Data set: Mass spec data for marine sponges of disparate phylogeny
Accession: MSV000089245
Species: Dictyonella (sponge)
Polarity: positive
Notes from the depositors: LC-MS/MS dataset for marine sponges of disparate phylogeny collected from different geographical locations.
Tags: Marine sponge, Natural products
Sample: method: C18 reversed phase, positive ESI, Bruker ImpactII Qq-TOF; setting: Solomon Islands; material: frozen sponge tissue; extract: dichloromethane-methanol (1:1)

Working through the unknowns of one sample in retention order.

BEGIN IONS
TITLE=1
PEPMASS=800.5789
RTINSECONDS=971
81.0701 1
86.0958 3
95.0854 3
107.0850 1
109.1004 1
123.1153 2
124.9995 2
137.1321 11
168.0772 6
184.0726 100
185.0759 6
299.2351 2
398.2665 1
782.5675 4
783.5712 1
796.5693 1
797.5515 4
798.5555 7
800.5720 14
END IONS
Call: Probably PC 36:3;O, C44H82NO9P, as [M+H]+. Confidence 0.85.
Fragment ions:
168.0772 C5H15NO3P+
184.0726 C5H15NO4P+
800.5720 C44H83NO9P+ precursor

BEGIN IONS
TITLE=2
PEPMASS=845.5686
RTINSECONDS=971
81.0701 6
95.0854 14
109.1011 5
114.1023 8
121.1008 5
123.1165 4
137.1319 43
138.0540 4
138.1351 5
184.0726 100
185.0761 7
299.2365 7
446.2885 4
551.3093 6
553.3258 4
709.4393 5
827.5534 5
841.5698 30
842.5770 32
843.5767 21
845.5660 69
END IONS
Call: By mass alone: 95.0854 C7H11+, 81.0701 C6H9+.

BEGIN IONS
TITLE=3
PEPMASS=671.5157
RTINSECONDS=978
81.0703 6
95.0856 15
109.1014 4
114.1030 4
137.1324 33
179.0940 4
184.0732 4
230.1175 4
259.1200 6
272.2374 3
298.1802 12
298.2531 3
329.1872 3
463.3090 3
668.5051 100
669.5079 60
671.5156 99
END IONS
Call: By mass alone: 95.0856 C7H11+, 81.0703 C6H9+.

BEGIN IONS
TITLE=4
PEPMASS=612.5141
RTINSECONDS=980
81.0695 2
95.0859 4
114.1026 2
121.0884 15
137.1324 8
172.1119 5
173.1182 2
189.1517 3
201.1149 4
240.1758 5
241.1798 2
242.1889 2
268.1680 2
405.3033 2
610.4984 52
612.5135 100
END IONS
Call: By mass alone: 172.1119 C12H14N+, 95.0859 C7H11+.

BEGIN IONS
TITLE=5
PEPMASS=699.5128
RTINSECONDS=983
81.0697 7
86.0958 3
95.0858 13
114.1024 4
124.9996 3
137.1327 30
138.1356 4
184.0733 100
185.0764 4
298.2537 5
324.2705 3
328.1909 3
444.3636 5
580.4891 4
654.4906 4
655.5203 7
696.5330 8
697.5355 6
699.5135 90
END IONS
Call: By mass alone: 95.0858 C7H11+, 81.0697 C6H9+.

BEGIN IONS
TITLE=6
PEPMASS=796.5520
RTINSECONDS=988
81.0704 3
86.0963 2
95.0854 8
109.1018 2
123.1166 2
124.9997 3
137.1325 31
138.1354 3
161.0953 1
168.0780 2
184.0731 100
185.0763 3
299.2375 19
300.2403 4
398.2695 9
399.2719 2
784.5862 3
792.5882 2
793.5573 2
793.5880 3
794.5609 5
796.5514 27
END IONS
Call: By mass alone: 95.0854 C7H11+.

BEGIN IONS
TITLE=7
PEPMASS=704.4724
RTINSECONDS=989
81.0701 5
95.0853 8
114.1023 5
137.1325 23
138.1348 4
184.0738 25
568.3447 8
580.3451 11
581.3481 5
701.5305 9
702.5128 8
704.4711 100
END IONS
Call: By mass alone: 95.0853 C7H11+, 81.0701 C6H9+.

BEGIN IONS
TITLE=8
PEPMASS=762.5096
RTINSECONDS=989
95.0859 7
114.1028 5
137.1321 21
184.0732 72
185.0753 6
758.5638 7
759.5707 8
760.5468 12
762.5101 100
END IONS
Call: Ion formula probably C41H74NNaO8P+. Another ion of the same compound would help confirm this. Confidence 0.56.
Fragment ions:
95.0859 C7H11+
762.5101 C41H74NNaO8P+ precursor

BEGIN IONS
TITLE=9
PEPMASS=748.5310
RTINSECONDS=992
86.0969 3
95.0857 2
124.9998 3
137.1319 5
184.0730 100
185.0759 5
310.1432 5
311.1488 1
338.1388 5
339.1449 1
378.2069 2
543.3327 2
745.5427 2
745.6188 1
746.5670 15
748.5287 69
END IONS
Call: Ion formula probably C43H75NO7P+. Likely class: Glycerophospholipids. Confidence 0.71.
Fragment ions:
184.0730 C5H15NO4P+
748.5287 C43H75NO7P+ precursor

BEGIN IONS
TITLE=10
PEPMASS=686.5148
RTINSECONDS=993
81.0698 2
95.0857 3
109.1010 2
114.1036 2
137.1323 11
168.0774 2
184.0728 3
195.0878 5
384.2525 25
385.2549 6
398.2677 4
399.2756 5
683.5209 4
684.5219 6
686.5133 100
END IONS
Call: Tentative formulas, best first: C45H68NO4+ 0.08. By mass alone: 109.1010 C8H13+, 95.0857 C7H11+, 81.0698 C6H9+.

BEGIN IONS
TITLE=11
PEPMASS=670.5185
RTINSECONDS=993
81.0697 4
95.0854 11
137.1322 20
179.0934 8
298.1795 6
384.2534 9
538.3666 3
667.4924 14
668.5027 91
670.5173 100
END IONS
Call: Tentative formulas, best first: C45H68NO3+ 0.18. By mass alone: 95.0854 C7H11+.

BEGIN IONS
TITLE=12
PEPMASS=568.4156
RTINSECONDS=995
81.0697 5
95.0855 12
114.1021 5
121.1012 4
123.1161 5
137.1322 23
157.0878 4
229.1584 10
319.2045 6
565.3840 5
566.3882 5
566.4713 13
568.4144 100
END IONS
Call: Ion formula probably C39H54NO2+. Confidence 0.64.
Fragment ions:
81.0697 C6H9+
95.0855 C7H11+
229.1584 C16H21O+
319.2045 C23H27O+
568.4144 C39H54NO2+ precursor

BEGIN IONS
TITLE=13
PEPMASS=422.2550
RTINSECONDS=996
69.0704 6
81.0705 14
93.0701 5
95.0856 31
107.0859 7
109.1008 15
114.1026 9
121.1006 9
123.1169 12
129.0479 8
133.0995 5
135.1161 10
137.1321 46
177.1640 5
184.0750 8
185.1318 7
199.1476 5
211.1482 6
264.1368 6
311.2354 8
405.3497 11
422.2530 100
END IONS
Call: Tentative formulas, best first: C23H36NO6+ 0.38. By mass alone: 109.1008 C8H13+, 107.0859 C8H11+, 95.0856 C7H11+, 93.0701 C7H9+, 81.0705 C6H9+, 69.0704 C5H9+.

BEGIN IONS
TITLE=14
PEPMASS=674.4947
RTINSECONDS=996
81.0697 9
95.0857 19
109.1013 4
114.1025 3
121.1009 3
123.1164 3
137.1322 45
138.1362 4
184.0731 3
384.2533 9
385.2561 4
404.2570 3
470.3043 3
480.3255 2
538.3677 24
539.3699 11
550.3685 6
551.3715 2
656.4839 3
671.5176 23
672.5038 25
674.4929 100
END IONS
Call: By mass alone: 109.1013 C8H13+, 95.0857 C7H11+, 81.0697 C6H9+.

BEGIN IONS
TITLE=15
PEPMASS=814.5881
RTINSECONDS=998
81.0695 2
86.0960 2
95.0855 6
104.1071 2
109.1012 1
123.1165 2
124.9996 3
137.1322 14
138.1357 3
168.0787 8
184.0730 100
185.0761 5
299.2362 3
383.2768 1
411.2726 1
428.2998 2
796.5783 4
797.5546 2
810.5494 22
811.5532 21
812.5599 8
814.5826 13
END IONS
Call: A weak lead: PS 39:1, C45H86NO10P, [M+H-H2O]+. Confidence 0.58.
Fragment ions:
95.0855 C7H11+
168.0787 C5H15NO3P+
184.0730 C5H15NO4P+

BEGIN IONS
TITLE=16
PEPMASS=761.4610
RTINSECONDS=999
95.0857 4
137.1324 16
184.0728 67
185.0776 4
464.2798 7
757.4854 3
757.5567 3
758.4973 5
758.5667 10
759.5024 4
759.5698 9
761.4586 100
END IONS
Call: By mass alone: 95.0857 C7H11+.

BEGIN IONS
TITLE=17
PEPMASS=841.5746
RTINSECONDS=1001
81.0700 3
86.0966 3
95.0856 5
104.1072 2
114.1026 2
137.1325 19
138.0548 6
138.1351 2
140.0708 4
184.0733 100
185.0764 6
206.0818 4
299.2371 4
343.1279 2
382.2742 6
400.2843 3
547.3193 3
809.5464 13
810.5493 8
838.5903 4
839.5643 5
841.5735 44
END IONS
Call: Neutral losses: CH4O to 809.5464. By mass alone: 95.0856 C7H11+.

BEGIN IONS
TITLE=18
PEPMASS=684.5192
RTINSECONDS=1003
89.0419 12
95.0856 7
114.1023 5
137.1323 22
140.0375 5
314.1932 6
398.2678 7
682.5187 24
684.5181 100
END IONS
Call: By mass alone: 95.0856 C7H11+.

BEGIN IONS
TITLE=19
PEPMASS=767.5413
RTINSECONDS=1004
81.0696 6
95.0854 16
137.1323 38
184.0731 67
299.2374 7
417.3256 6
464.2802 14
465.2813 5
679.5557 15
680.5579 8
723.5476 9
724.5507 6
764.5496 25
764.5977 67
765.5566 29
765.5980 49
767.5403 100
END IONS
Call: By mass alone: 95.0854 C7H11+, 81.0696 C6H9+.

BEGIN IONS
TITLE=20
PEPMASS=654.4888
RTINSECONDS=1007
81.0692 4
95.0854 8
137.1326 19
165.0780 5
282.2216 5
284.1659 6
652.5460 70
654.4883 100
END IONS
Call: By mass alone: 95.0854 C7H11+.

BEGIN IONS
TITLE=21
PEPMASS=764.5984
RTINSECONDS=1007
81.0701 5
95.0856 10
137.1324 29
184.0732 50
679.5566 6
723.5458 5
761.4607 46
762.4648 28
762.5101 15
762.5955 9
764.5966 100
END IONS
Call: By mass alone: 95.0856 C7H11+, 81.0701 C6H9+.

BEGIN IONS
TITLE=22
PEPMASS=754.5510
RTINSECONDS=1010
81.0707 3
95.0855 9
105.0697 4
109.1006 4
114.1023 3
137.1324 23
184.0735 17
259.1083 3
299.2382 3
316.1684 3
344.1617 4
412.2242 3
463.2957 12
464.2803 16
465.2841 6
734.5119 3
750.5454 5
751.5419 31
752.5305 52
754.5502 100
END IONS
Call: By mass alone: 105.0697 C8H9+, 95.0855 C7H11+, 81.0707 C6H9+.
